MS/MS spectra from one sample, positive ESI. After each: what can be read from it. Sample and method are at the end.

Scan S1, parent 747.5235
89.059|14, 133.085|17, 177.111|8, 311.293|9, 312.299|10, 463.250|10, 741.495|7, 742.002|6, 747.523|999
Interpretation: [M+Na]+ of C38H76O12; a weak lead is CCCCCCCCCCCCCCCCCC(=O)OCCOCCOCCOCCOCCOCCOCCOCCOCCOCCO or something close to it. (p = 0.50). It comes off at 7.9 min.
Ranked candidates for C38H76O12 [M+Na]+: CCCCCCCCCCCCCCCCCC(=O)OCCOCCOCCOCCOCCOCCOCCOCCOCCOCCO 50%; something else 50%
Assigned peaks: 747.523 C38H76NaO12+ (precursor); 463.250 C20H40NaO10+; 311.293 C20H39O2+; 133.085 C6H13O3+; 89.059 C4H9O2+

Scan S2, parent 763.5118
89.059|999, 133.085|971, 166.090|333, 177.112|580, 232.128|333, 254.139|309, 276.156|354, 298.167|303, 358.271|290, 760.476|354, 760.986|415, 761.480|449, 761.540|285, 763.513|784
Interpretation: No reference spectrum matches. No formula scored well. Fragments with one fitting formula: 89.059 C4H9O2+. It comes off at 7.9 min.

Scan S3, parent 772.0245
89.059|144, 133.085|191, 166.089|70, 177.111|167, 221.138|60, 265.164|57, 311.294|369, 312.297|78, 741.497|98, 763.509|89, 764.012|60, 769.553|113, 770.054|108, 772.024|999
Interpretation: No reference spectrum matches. No formula scored well. Fragments with one fitting formula: 133.085 C6H13O3+, 89.059 C4H9O2+. It comes off at 7.9 min.
